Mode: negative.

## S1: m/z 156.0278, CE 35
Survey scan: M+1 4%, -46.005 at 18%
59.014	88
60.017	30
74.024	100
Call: By mass alone: 74.024 C2H4NO2-, 59.014 C2H3O2-. Often a marker: 74.024 (glycinate); isomers are possible. No formula scored well. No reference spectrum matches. Retention 11.7 min.

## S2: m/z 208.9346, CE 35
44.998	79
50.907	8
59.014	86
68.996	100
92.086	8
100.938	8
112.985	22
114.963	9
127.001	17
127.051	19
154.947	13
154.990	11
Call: No formula scored well. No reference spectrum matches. Retention 11.6 min.

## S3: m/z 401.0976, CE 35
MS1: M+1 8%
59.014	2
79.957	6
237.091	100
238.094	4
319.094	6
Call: No formula scored well. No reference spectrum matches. Retention 11.0 min.

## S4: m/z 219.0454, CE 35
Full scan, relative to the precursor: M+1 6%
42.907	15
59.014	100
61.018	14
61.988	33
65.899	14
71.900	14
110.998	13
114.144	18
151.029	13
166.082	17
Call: The ion is C6H14ClO6-. The selected precursor is its M+2 isotope peak. Retention 10.2 min.

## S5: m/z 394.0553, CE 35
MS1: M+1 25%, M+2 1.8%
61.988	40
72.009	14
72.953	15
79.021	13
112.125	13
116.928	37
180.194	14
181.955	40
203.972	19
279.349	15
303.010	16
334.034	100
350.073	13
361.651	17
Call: Losses from the precursor: C2H4O2 to 334.034. By mass alone: 72.009 C2H2NO2-. No formula scored well. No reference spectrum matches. Retention 9.6 min.

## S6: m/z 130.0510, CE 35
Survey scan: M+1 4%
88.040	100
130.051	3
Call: Losses from the precursor: C2H2O to 88.040. Likely N-acetylalanine, CC(=O)NC(C)C(=O)O (C5H9NO3, [M-H]-). Confidence 0.80. Retention 9.6 min.
Structure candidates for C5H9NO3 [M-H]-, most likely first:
  N-acetylalanine, CC(=O)NC(C)C(=O)O: 0.80
  other: 0.20

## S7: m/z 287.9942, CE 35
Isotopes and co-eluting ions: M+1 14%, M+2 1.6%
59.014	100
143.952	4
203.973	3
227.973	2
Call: By mass alone: 59.014 C2H3O2-. Ranked ion formulas (unconfirmed): C8H8N3O5P2-, score 0.15. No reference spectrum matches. Retention 9.7 min.

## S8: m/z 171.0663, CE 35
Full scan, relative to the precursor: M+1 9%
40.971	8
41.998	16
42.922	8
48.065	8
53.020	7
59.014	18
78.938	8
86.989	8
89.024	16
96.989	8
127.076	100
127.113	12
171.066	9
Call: Losses from the precursor: CO2 to 127.076. Ion formula probably C8H11O4-. The call may need more than this one scan. Confidence 0.72. Retention 11.0 min.

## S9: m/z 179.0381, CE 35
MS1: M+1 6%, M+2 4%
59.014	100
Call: Likely formula C6H12O4S ([M-H]-, ion C6H11O4S-). This scan alone may not settle the call. Confidence 0.90. Retention 10.6 min.

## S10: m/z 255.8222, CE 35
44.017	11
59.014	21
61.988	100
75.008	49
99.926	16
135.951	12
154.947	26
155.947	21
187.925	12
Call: No formula scored well. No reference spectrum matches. Retention 10.3 min.

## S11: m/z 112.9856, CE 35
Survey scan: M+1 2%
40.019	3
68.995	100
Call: Losses from the precursor: CO2 to 68.995. The ion is C2F3O2-. May be an in-source fragment. Confidence 1.00. Retention 11.1 min.

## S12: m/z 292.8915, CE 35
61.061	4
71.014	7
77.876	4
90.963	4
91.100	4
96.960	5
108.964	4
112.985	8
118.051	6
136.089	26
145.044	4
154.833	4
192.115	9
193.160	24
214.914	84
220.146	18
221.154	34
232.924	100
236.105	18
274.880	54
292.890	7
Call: Losses from the precursor: H2O to 274.880. By mass alone: 71.014 C3H3O2-. No formula scored well. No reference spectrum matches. The spectrum may be mixed. Retention 11.6 min.

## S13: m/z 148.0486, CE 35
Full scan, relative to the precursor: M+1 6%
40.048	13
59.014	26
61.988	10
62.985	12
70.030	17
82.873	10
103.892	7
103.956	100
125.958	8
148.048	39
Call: By mass alone: 70.030 C3H4NO-. No formula scored well. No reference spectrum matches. Retention 9.7 min.

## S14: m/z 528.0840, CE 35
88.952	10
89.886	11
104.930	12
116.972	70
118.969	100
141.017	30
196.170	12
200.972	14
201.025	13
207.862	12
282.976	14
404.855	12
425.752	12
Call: Reads as inorganic or metal-containing ion. Confidence 0.65. Retention 10.5 min.

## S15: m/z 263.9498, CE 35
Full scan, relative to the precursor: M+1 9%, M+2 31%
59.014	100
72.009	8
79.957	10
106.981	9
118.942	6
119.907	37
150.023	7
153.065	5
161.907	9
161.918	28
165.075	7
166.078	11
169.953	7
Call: By mass alone: 59.014 C2H3O2-. No formula scored well. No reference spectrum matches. Retention 9.6 min.

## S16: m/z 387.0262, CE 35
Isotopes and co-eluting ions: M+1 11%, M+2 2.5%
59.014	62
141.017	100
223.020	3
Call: Reads as salt cluster ion (C10H15O10Na4-). Confidence 0.95. Retention 10.4 min.

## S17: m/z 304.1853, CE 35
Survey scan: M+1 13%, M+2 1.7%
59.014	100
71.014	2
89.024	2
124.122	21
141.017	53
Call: Losses from the precursor: C6H12O6 to 124.122. By mass alone: 59.014 C2H3O2-. No formula scored well. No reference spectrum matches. Retention 10.4 min.

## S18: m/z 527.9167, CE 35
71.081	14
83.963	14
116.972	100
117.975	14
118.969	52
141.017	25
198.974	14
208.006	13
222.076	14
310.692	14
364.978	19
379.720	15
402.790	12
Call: Reads as inorganic or metal-containing ion. Confidence 0.65. Retention 10.5 min.

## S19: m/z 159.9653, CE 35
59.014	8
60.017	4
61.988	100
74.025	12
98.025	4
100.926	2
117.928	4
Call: Reads as salt cluster ion (C2H3NO5K-). Confidence 0.97. The spectrum may be mixed. Retention 10.1 min.

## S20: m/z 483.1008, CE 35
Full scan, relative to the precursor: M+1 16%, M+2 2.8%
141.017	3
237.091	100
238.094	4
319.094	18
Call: Ranked ion formulas (unconfirmed): C25H18F3N2O3S-, score 0.44. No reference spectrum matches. Retention 11.0 min.

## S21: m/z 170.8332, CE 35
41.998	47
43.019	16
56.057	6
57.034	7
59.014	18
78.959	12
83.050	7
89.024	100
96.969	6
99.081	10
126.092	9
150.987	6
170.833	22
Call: No formula scored well. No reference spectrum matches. Retention 9.5 min.

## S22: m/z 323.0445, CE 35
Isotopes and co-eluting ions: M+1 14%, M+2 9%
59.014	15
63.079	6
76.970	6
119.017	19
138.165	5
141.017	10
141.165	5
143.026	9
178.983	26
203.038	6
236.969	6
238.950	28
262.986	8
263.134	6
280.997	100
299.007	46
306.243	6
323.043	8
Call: Losses from the precursor: C3H6 to 280.997. By mass alone: 59.014 C2H3O2-. No formula scored well. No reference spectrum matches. Retention 10.7 min.

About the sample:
Sample origin: Homo sapiens
Acquired on: Thermo Orbitrap Fusion Lumos Tribrid
Preparation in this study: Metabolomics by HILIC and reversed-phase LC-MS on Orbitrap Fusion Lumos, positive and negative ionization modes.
Sample metadata: method: HILIC negative mode; material: CAR-T cells; health: leukemia, short-term responder to CD19 CAR T therapy; treatment: untreated control; outcome: Short term responders
Data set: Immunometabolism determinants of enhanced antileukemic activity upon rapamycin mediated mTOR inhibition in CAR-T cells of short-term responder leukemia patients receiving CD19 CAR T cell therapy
